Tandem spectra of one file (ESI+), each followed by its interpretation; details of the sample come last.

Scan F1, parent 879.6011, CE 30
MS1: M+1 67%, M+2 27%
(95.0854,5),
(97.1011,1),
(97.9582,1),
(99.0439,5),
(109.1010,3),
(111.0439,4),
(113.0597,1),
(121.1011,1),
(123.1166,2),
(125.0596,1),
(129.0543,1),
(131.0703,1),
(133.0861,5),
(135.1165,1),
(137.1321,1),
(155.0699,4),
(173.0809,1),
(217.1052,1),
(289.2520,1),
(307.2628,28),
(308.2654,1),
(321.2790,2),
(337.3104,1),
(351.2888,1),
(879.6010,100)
Low-mass fragments fit 155.0699 C8H11O3+, 133.0861 C6H13O3+, 123.1166 C9H15+, 111.0439 C6H7O2+, 109.1010 C8H13+, 99.0439 C5H7O2+, 95.0854 C7H11+. No formula scored well. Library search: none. It comes off at 7.2 min.

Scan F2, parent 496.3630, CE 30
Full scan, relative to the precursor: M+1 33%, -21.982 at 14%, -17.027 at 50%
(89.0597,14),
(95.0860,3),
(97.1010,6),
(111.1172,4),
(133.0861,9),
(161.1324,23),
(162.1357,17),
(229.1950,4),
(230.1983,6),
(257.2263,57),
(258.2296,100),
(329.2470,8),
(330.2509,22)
C28H50NO6+; most likely C28H46O6 as [M+NH4]+. No structure assigned. Much of the strong signal is not assigned to this ion. It comes off at 7.2 min.

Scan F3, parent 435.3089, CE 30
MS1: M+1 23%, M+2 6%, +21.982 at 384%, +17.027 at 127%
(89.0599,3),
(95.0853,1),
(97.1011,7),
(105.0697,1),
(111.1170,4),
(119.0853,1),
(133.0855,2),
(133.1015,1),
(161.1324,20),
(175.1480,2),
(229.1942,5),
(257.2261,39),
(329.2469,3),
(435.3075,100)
Low-mass fragments fit 161.1324 C12H17+, 133.0855 C6H13O3+, 111.1170 C8H15+, 97.1011 C7H13+, 89.0599 C4H9O2+. No formula scored well. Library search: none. It comes off at 7.2 min.

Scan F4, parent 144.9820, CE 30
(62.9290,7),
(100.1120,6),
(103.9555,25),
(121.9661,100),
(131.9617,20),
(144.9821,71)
Likely inorganic or metal-containing ion. It comes off at 7.2 min.

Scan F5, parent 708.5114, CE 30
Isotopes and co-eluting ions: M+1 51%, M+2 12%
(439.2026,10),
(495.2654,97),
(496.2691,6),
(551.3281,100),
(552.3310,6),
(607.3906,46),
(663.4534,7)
Formula candidates: C44H71NO4P+ 0.31. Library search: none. It comes off at 7.1 min.

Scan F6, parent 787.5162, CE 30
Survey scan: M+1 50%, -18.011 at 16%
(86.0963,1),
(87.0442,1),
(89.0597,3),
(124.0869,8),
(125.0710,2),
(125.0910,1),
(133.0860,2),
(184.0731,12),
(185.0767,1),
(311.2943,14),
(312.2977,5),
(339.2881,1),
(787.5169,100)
Low-mass fragments fit 133.0860 C6H13O3+, 125.0710 C6H9N2O+, 124.0869 C6H10N3+, 89.0597 C4H9O2+. No formula scored well. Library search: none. It comes off at 7.2 min.

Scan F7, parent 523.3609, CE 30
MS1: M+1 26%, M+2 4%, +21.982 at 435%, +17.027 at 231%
(69.0697,1) = C5H9+,
(71.0855,1) = C5H11+,
(81.0699,1) = C6H9+,
(83.0853,1) = C6H11+,
(85.1011,1) = C6H13+,
(87.0437,1) = C4H7O2+,
(89.0595,1),
(95.0853,1) = C7H11+,
(97.1011,2) = C7H13+,
(109.1012,1) = C8H13+,
(111.1166,1) = C8H15+,
(123.1170,1) = C9H15+,
(133.0857,1),
(161.1324,4) = C12H17+,
(175.1478,1) = C13H19+,
(229.1947,2) = C17H25+,
(257.2261,12) = C19H29+,
(258.2297,1),
(329.2472,10),
(330.2509,1),
(523.3600,100) = C28H52NaO7+ (precursor)
C28H52NaO7+; most likely C28H52O7 as [M+Na]+. No structure assigned. Likely class: Fatty Acyls. This ion alone may not settle the call. It comes off at 7.1 min.

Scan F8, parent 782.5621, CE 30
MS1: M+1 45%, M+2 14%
(87.0440,6) = C4H7O2+,
(89.0596,39) = C4H9O2+,
(95.0855,14) = C7H11+,
(109.1012,8) = C8H13+,
(121.1011,3),
(123.1168,4),
(133.0859,26) = C6H13O3+,
(177.1116,3),
(289.2528,6) = C20H33O+,
(307.2629,100) = C20H35O2+,
(308.2666,5),
(311.2941,5) = C20H39O2+,
(351.2900,4) = C22H39O3+
C40H80NO13+; most likely C40H76O13 as [M+NH4]+. No structure assigned. It comes off at 7.2 min.
Ranked candidates for C40H76O13 [M+NH4]+: CCCCCC=CCC=CCCCCCCCC(=O)OCCOCCOCCOCCOCCOCCOCCOCCOCCOCCOCCO (in silico): 0.20; something else: 0.80

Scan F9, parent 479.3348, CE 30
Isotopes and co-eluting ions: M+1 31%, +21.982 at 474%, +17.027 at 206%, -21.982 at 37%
(89.0596,2),
(97.1011,5) = C7H13+,
(111.1168,3) = C8H15+,
(133.1010,1),
(161.1324,17) = C12H17+,
(229.1946,5) = C17H25+,
(257.2261,44) = C19H29+,
(329.2472,10),
(479.3338,100) = C26H48NaO6+ (precursor)
C26H48NaO6+; most likely C26H48O6 as [M+Na]+. No structure assigned. Likely class: Fatty Acyls. This ion alone may not settle the call. It comes off at 7.2 min.

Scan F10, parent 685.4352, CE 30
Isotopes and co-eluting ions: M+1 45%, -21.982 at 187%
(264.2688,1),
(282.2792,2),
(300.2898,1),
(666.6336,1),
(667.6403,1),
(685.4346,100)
Ion formula C42H63NaO4P+; adduct and structure open. This ion alone may not settle the call. It comes off at 7.2 min.

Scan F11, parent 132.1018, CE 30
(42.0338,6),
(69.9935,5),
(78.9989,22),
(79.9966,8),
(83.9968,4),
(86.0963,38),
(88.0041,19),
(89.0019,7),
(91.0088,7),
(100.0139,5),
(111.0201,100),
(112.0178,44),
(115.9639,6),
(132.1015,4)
Ion formula C6H14NO2+; adduct and structure open. Much of the strong signal is not assigned to this ion. The spectrum may be mixed. It comes off at 7.2 min.

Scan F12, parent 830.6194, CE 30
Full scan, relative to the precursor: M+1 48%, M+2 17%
(89.0596,15) = C4H9O2+,
(133.0858,11) = C6H13O3+,
(311.2942,100) = C20H39O2+,
(312.2975,4)
[M+NH4]+ of C42H84O14; probably CCCCCCCCCCCCCCCCCC(=O)OCCOCCOCCOCCOCCOCCOCCOCCOCCOCCOCCOCCO or a near isomer. It comes off at 7.2 min.
Ranked candidates for C42H84O14 [M+NH4]+: CCCCCCCCCCCCCCCCCC(=O)OCCOCCOCCOCCOCCOCCOCCOCCOCCOCCOCCOCCO: 0.73; something else: 0.27

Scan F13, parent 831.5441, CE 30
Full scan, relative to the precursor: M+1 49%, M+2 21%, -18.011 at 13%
(89.0596,10) = C4H9O2+,
(133.0858,6) = C6H13O3+,
(184.0729,2),
(311.2942,49) = C20H39O2+,
(312.2976,17),
(831.5427,100) = C42H80NaO14+ (precursor)
C42H80NaO14+; most likely C42H80O14 as [M+Na]+. No structure assigned. This ion alone may not settle the call. It comes off at 7.1 min.

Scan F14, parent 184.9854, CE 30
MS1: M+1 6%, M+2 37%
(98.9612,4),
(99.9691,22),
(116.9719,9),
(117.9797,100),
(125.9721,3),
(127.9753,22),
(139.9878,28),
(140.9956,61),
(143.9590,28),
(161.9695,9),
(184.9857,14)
Likely inorganic or metal-containing ion. It comes off at 7.2 min.

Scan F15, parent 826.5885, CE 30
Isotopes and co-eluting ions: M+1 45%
(87.0440,6) = C4H7O2+,
(89.0596,42) = C4H9O2+,
(95.0854,16) = C7H11+,
(109.1011,9) = C8H13+,
(121.1011,3),
(123.1168,4) = C9H15+,
(133.0859,28) = C6H13O3+,
(177.1117,4) = C8H17O4+,
(184.0733,4),
(289.2517,5) = C20H33O+,
(307.2629,100) = C20H35O2+,
(308.2663,4),
(311.2942,6) = C20H39O2+,
(351.2891,5) = C22H39O3+
C42H84NO14+; most likely C42H80O14 as [M+NH4]+. No structure assigned. It comes off at 7.1 min.
Ranked candidates for C42H80O14 [M+NH4]+: CCCCCC=CCC=CCCCCCCCC(=O)OCCOCCOCCOCCOCCOCCOCCOCCOCCOCCOCCOCCO (in silico): 0.18; something else: 0.82

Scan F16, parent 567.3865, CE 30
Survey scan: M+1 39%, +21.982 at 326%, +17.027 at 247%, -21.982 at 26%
(63.0437,5) = C2H7O2+,
(87.0439,1) = C4H7O2+,
(89.0595,1),
(97.1007,1) = C7H13+,
(111.1168,1) = C8H15+,
(133.0858,1),
(161.1322,3) = C12H17+,
(175.1481,1) = C13H19+,
(229.1947,1) = C17H25+,
(257.2259,8) = C19H29+,
(329.2473,7),
(567.3860,100) = C30H56NaO8+ (precursor)
[M+Na]+ of C30H56O8; a weak lead is CCCCCC=CCC=CCCCCCCCC(=O)OCCOCCOCCOCCOCCOCCO or something close to it. Likely class: Fatty Acyls. This ion alone may not settle the call. It comes off at 7.2 min.

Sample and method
Organism: Lacticaseibacillus casei
Mass spectrometer: Thermo Orbitrap Exploris 120
Genotype: evolved strain
Material: bacterial cells
Medium: MRS
Dose: 1.5 mM
Treatment: hydrogen peroxide oxidative stress
Method: positive ion mode, reversed phase
Time: 2 hours
Project: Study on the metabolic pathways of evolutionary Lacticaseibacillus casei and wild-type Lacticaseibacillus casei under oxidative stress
